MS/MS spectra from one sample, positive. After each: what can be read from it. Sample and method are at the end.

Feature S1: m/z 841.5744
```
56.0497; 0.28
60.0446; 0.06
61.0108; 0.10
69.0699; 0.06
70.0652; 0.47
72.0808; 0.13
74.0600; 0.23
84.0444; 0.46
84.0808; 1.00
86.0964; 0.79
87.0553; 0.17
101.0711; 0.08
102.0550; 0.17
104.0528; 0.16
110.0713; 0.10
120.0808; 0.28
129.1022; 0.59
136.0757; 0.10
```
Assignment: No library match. No confident formula. Low-mass fragments fit 110.0713 C5H8N3+, 102.0550 C4H8NO2+, 101.0711 C4H9N2O+, 87.0553 C3H7N2O+, 86.0964 C5H12N+, 84.0808 C5H10N+, 84.0444 C4H6NO+, 74.0600 C3H8NO+, 72.0808 C4H10N+, 70.0652 C4H8N+, 69.0699 C5H9+, 60.0446 C2H6NO+, 56.0497 C3H6N+. tR 4.6 min.

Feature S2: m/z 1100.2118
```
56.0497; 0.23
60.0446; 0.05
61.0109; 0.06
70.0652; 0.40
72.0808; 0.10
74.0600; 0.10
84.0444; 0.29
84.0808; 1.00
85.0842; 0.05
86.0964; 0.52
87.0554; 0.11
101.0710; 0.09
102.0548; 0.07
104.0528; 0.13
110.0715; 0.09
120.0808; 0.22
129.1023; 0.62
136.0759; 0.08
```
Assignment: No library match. No confident formula. Low-mass fragments fit 102.0548 C4H8NO2+, 101.0710 C4H9N2O+, 87.0554 C3H7N2O+, 86.0964 C5H12N+, 84.0808 C5H10N+, 84.0444 C4H6NO+, 74.0600 C3H8NO+, 72.0808 C4H10N+, 70.0652 C4H8N+, 56.0497 C3H6N+. tR 4.6 min.

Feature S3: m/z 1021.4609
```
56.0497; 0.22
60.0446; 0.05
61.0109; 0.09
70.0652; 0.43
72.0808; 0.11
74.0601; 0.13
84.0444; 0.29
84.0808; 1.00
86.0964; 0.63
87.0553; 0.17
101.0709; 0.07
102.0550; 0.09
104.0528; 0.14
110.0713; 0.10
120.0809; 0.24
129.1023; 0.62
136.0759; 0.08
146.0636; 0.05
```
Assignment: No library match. No confident formula. Low-mass fragments fit 110.0713 C5H8N3+, 102.0550 C4H8NO2+, 101.0709 C4H9N2O+, 87.0553 C3H7N2O+, 86.0964 C5H12N+, 84.0808 C5H10N+, 84.0444 C4H6NO+, 74.0601 C3H8NO+, 72.0808 C4H10N+, 70.0652 C4H8N+, 56.0497 C3H6N+. tR 4.6 min.

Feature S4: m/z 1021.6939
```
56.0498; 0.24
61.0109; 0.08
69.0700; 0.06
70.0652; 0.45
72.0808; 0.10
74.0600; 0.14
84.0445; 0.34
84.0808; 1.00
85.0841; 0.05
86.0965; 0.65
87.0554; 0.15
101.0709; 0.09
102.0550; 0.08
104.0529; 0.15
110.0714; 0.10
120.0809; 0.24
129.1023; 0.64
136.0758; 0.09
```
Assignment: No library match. No confident formula. Low-mass fragments fit 110.0714 C5H8N3+, 102.0550 C4H8NO2+, 101.0709 C4H9N2O+, 87.0554 C3H7N2O+, 86.0965 C5H12N+, 84.0808 C5H10N+, 84.0445 C4H6NO+, 74.0600 C3H8NO+, 72.0808 C4H10N+, 70.0652 C4H8N+, 69.0700 C5H9+, 56.0498 C3H6N+. tR 4.6 min.

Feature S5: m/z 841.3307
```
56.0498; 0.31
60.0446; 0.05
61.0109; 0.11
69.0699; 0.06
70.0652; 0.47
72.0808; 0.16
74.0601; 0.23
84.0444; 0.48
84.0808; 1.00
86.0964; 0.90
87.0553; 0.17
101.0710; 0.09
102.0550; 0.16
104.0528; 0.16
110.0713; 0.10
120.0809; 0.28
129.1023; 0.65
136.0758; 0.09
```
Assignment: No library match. No confident formula. Low-mass fragments fit 110.0713 C5H8N3+, 102.0550 C4H8NO2+, 101.0710 C4H9N2O+, 87.0553 C3H7N2O+, 86.0964 C5H12N+, 84.0808 C5H10N+, 84.0444 C4H6NO+, 74.0601 C3H8NO+, 72.0808 C4H10N+, 70.0652 C4H8N+, 69.0699 C5H9+, 60.0446 C2H6NO+, 56.0498 C3H6N+. tR 4.6 min.

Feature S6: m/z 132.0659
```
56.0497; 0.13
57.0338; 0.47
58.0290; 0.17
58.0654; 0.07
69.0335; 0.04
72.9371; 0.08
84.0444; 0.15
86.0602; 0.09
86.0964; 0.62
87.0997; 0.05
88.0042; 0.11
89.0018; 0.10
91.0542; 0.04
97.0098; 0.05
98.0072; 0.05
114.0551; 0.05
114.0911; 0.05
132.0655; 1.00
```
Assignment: The ion is C5H10NO3+. Confidence 0.97. tR 4.6 min.
Ranked candidates for C5H9NO3 [M+H]+: [2-(hydroxymethyl)-4,5-dihydro-1,3-oxazol-4-yl]methanol, OCC1=NC(CO)CO1: 7%; 2-(hydroxymethyl)-3,4-dihydro-2H-pyrrole-3,4-diol, OCC1N=CC(O)C1O: 5%; none of these: 88%
Assigned peaks: 132.0655 = C5H10NO3+ (precursor); 114.0551 = C5H8NO2+; 86.0602 = C4H8NO+; 84.0444 = C4H6NO+; 69.0335 = C4H5O+; 58.0654 = C3H8N+; 58.0290 = C2H4NO+; 57.0338 = C3H5O+; 56.0497 = C3H6N+

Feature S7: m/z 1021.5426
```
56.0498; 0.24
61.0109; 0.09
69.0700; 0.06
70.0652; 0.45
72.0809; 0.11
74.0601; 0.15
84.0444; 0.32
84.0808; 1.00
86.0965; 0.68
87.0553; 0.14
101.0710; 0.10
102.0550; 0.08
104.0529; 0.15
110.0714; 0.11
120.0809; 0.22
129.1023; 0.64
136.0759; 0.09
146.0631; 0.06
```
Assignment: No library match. No confident formula. Low-mass fragments fit 110.0714 C5H8N3+, 102.0550 C4H8NO2+, 101.0710 C4H9N2O+, 87.0553 C3H7N2O+, 86.0965 C5H12N+, 84.0808 C5H10N+, 84.0444 C4H6NO+, 74.0601 C3H8NO+, 72.0809 C4H10N+, 70.0652 C4H8N+, 69.0700 C5H9+, 56.0498 C3H6N+. tR 4.6 min.

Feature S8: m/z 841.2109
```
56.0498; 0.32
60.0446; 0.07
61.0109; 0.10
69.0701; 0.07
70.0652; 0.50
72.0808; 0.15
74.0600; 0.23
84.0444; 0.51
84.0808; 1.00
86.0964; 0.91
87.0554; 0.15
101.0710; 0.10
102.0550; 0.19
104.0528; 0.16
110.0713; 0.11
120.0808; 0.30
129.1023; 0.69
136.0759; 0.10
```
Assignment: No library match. No confident formula. Low-mass fragments fit 110.0713 C5H8N3+, 102.0550 C4H8NO2+, 101.0710 C4H9N2O+, 87.0554 C3H7N2O+, 86.0964 C5H12N+, 84.0808 C5H10N+, 84.0444 C4H6NO+, 74.0600 C3H8NO+, 72.0808 C4H10N+, 70.0652 C4H8N+, 69.0701 C5H9+, 60.0446 C2H6NO+, 56.0498 C3H6N+. tR 4.6 min.

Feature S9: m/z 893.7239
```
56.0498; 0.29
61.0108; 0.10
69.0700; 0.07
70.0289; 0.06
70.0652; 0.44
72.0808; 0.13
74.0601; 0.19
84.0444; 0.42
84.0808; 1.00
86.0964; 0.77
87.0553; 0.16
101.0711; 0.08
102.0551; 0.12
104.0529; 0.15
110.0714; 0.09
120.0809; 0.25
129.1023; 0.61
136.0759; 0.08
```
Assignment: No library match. No confident formula. Low-mass fragments fit 110.0714 C5H8N3+, 102.0551 C4H8NO2+, 101.0711 C4H9N2O+, 87.0553 C3H7N2O+, 86.0964 C5H12N+, 84.0808 C5H10N+, 84.0444 C4H6NO+, 74.0601 C3H8NO+, 72.0808 C4H10N+, 70.0652 C4H8N+, 70.0289 C3H4NO+, 69.0700 C5H9+, 56.0498 C3H6N+. tR 4.6 min.

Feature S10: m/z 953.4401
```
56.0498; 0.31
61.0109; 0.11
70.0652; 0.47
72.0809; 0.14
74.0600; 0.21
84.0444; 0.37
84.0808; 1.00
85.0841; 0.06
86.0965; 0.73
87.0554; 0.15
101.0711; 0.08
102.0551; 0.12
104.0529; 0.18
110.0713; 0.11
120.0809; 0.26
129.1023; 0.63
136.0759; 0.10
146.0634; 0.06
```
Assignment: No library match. No confident formula. Low-mass fragments fit 110.0713 C5H8N3+, 102.0551 C4H8NO2+, 101.0711 C4H9N2O+, 87.0554 C3H7N2O+, 86.0965 C5H12N+, 84.0808 C5H10N+, 84.0444 C4H6NO+, 74.0600 C3H8NO+, 72.0809 C4H10N+, 70.0652 C4H8N+, 56.0498 C3H6N+. tR 4.6 min.

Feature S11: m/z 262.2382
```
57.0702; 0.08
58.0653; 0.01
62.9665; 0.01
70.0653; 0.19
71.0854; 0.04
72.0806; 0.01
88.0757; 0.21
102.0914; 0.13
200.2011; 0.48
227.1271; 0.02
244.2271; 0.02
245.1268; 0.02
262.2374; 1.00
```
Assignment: Likely 2-[2-(2-hydroxyethoxy)ethyl-octylamino]ethanol, CCCCCCCCN(CCO)CCOCCO (C14H31NO3, [M+H]+). Confidence 0.70. tR 4.6 min.
Ranked candidates for C14H31NO3 [M+H]+: 2-[2-(2-hydroxyethoxy)ethyl-octylamino]ethanol, CCCCCCCCN(CCO)CCOCCO: 70%; none of these: 30%
Assigned peaks: 262.2374 = C14H32NO3+ (precursor); 244.2271 = C14H30NO2+; 200.2011 = C12H26NO+ from *CCN(CCO)CCCCCCCC; 102.0914 = C5H12NO+; 88.0757 = C4H10NO+; 71.0854 = C5H11+ from *CCCCC; 70.0653 = C4H8N+; 57.0702 = C4H9+ from *CCCC

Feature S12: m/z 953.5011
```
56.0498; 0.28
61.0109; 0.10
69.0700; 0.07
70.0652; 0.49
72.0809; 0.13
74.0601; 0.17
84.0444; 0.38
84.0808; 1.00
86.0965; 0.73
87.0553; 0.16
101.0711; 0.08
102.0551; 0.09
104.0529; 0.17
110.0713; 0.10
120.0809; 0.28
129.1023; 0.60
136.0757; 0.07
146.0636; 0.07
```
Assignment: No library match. No confident formula. Low-mass fragments fit 110.0713 C5H8N3+, 102.0551 C4H8NO2+, 101.0711 C4H9N2O+, 87.0553 C3H7N2O+, 86.0965 C5H12N+, 84.0808 C5H10N+, 84.0444 C4H6NO+, 74.0601 C3H8NO+, 72.0809 C4H10N+, 70.0652 C4H8N+, 69.0700 C5H9+, 56.0498 C3H6N+. tR 4.7 min.

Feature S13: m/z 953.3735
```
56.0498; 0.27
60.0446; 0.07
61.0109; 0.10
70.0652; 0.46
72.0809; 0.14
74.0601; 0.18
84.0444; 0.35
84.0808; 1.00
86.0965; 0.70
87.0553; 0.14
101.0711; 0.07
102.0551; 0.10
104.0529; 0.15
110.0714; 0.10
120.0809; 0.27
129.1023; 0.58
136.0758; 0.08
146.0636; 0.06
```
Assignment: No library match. No confident formula. Low-mass fragments fit 110.0714 C5H8N3+, 102.0551 C4H8NO2+, 101.0711 C4H9N2O+, 87.0553 C3H7N2O+, 86.0965 C5H12N+, 84.0808 C5H10N+, 84.0444 C4H6NO+, 74.0601 C3H8NO+, 72.0809 C4H10N+, 70.0652 C4H8N+, 60.0446 C2H6NO+, 56.0498 C3H6N+. tR 4.7 min.

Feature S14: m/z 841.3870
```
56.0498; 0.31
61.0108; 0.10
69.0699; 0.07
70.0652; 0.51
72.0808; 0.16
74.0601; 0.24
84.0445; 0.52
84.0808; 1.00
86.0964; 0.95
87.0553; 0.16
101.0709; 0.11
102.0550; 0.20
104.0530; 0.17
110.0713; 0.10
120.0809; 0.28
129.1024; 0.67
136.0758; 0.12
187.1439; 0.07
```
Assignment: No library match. No confident formula. Low-mass fragments fit 110.0713 C5H8N3+, 102.0550 C4H8NO2+, 101.0709 C4H9N2O+, 87.0553 C3H7N2O+, 86.0964 C5H12N+, 84.0808 C5H10N+, 84.0445 C4H6NO+, 74.0601 C3H8NO+, 72.0808 C4H10N+, 70.0652 C4H8N+, 69.0699 C5H9+, 56.0498 C3H6N+. tR 4.7 min.

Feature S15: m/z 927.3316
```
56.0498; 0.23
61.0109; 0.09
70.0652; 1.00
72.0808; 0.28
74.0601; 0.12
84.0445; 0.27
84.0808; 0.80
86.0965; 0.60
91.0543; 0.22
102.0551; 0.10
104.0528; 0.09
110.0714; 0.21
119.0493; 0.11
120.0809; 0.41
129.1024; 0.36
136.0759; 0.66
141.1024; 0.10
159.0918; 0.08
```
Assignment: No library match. No confident formula. Low-mass fragments fit 159.0918 C10H11N2+, 141.1024 C7H13N2O+, 102.0551 C4H8NO2+, 91.0543 C7H7+, 86.0965 C5H12N+, 84.0808 C5H10N+, 84.0445 C4H6NO+, 74.0601 C3H8NO+, 72.0808 C4H10N+, 70.0652 C4H8N+, 56.0498 C3H6N+. tR 4.7 min.

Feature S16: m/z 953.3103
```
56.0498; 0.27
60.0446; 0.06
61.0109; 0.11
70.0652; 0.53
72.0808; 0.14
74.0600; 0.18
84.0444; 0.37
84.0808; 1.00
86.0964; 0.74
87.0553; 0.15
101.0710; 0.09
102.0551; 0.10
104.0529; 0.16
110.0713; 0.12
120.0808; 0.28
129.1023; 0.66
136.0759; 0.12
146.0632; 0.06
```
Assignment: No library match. No confident formula. Low-mass fragments fit 110.0713 C5H8N3+, 102.0551 C4H8NO2+, 101.0710 C4H9N2O+, 87.0553 C3H7N2O+, 86.0964 C5H12N+, 84.0808 C5H10N+, 84.0444 C4H6NO+, 74.0600 C3H8NO+, 72.0808 C4H10N+, 70.0652 C4H8N+, 60.0446 C2H6NO+, 56.0498 C3H6N+. tR 4.7 min.

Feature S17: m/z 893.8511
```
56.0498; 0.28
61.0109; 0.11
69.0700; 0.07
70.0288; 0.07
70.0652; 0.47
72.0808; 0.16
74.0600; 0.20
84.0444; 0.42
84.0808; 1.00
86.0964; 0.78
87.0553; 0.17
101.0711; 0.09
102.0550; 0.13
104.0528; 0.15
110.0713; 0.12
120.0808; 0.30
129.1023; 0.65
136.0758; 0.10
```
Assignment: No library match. No confident formula. Low-mass fragments fit 110.0713 C5H8N3+, 102.0550 C4H8NO2+, 101.0711 C4H9N2O+, 87.0553 C3H7N2O+, 86.0964 C5H12N+, 84.0808 C5H10N+, 84.0444 C4H6NO+, 74.0600 C3H8NO+, 72.0808 C4H10N+, 70.0652 C4H8N+, 70.0288 C3H4NO+, 69.0700 C5H9+, 56.0498 C3H6N+. tR 4.8 min.

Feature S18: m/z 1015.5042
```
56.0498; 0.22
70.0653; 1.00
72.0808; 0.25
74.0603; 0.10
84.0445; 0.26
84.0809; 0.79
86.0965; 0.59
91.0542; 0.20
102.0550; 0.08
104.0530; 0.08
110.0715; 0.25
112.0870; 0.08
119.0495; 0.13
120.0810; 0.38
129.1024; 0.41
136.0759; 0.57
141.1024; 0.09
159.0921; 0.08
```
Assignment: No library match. No confident formula. Low-mass fragments fit 159.0921 C10H11N2+, 141.1024 C7H13N2O+, 112.0870 C5H10N3+, 102.0550 C4H8NO2+, 91.0542 C7H7+, 86.0965 C5H12N+, 84.0809 C5H10N+, 84.0445 C4H6NO+, 74.0603 C3H8NO+, 72.0808 C4H10N+, 70.0653 C4H8N+, 56.0498 C3H6N+. tR 4.8 min.

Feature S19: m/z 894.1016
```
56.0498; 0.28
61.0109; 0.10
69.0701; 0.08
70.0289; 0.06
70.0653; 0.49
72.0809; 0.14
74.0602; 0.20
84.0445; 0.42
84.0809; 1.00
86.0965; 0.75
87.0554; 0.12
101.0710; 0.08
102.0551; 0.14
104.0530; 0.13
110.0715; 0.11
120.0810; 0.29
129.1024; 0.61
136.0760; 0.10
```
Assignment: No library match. No confident formula. Low-mass fragments fit 102.0551 C4H8NO2+, 101.0710 C4H9N2O+, 87.0554 C3H7N2O+, 86.0965 C5H12N+, 84.0809 C5H10N+, 84.0445 C4H6NO+, 74.0602 C3H8NO+, 72.0809 C4H10N+, 70.0653 C4H8N+, 70.0289 C3H4NO+, 69.0701 C5H9+, 56.0498 C3H6N+. tR 4.8 min.

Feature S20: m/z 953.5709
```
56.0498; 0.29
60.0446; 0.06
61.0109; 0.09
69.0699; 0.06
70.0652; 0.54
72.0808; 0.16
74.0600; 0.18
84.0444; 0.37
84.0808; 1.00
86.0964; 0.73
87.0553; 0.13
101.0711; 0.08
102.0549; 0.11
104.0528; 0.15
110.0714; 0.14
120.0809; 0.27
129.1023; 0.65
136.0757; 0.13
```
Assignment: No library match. No confident formula. Low-mass fragments fit 110.0714 C5H8N3+, 102.0549 C4H8NO2+, 101.0711 C4H9N2O+, 87.0553 C3H7N2O+, 86.0964 C5H12N+, 84.0808 C5H10N+, 84.0444 C4H6NO+, 74.0600 C3H8NO+, 72.0808 C4H10N+, 70.0652 C4H8N+, 69.0699 C5H9+, 60.0446 C2H6NO+, 56.0498 C3H6N+. tR 4.8 min.

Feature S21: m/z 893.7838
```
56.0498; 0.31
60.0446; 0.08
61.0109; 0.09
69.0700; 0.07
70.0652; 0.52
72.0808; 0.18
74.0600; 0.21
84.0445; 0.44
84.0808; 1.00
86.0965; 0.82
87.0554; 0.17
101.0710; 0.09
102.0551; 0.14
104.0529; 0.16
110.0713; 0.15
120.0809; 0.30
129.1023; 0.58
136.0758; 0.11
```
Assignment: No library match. No confident formula. Low-mass fragments fit 110.0713 C5H8N3+, 102.0551 C4H8NO2+, 101.0710 C4H9N2O+, 87.0554 C3H7N2O+, 86.0965 C5H12N+, 84.0808 C5H10N+, 84.0445 C4H6NO+, 74.0600 C3H8NO+, 72.0808 C4H10N+, 70.0652 C4H8N+, 69.0700 C5H9+, 60.0446 C2H6NO+, 56.0498 C3H6N+. tR 4.8 min.

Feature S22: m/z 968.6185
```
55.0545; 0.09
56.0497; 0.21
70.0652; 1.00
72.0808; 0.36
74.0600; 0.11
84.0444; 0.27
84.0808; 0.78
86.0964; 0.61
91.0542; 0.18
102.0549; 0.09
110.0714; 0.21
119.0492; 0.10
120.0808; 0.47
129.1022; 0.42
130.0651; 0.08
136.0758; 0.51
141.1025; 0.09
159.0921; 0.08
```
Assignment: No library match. No confident formula. Low-mass fragments fit 159.0921 C10H11N2+, 141.1025 C7H13N2O+, 130.0651 C9H8N+, 110.0714 C5H8N3+, 102.0549 C4H8NO2+, 91.0542 C7H7+, 86.0964 C5H12N+, 84.0808 C5H10N+, 84.0444 C4H6NO+, 74.0600 C3H8NO+, 72.0808 C4H10N+, 70.0652 C4H8N+, 56.0497 C3H6N+, 55.0545 C4H7+. tR 4.8 min.

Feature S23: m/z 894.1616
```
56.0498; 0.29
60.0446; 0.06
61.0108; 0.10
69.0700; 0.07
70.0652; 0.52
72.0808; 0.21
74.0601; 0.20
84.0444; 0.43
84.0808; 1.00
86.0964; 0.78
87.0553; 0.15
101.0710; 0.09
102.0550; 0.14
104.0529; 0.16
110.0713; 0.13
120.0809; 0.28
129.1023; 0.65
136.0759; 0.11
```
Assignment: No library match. No confident formula. Low-mass fragments fit 110.0713 C5H8N3+, 102.0550 C4H8NO2+, 101.0710 C4H9N2O+, 87.0553 C3H7N2O+, 86.0964 C5H12N+, 84.0808 C5H10N+, 84.0444 C4H6NO+, 74.0601 C3H8NO+, 72.0808 C4H10N+, 70.0652 C4H8N+, 69.0700 C5H9+, 60.0446 C2H6NO+, 56.0498 C3H6N+. tR 4.8 min.

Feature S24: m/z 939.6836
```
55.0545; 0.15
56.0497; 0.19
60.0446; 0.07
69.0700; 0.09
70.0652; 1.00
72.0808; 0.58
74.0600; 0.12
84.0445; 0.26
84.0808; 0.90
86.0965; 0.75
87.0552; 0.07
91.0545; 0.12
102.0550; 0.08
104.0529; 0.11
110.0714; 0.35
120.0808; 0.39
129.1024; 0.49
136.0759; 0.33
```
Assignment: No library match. No confident formula. Low-mass fragments fit 102.0550 C4H8NO2+, 91.0545 C7H7+, 87.0552 C3H7N2O+, 86.0965 C5H12N+, 84.0808 C5H10N+, 84.0445 C4H6NO+, 74.0600 C3H8NO+, 72.0808 C4H10N+, 70.0652 C4H8N+, 69.0700 C5H9+, 60.0446 C2H6NO+, 56.0497 C3H6N+, 55.0545 C4H7+. tR 4.8 min.

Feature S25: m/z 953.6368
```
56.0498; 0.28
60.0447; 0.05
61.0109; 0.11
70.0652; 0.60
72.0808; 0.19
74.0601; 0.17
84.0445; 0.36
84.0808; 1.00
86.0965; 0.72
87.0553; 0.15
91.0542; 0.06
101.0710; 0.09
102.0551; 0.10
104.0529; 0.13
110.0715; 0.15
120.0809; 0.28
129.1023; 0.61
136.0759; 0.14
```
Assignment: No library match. No confident formula. Low-mass fragments fit 102.0551 C4H8NO2+, 101.0710 C4H9N2O+, 91.0542 C7H7+, 87.0553 C3H7N2O+, 86.0965 C5H12N+, 84.0808 C5H10N+, 84.0445 C4H6NO+, 74.0601 C3H8NO+, 72.0808 C4H10N+, 70.0652 C4H8N+, 60.0447 C2H6NO+, 56.0498 C3H6N+. tR 4.8 min.

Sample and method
Source: Mus musculus
MS platform: Q Exactive
This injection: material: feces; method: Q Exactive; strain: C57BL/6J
Title: Hyperglycemic Gut Antibiotic Resilience
Accession: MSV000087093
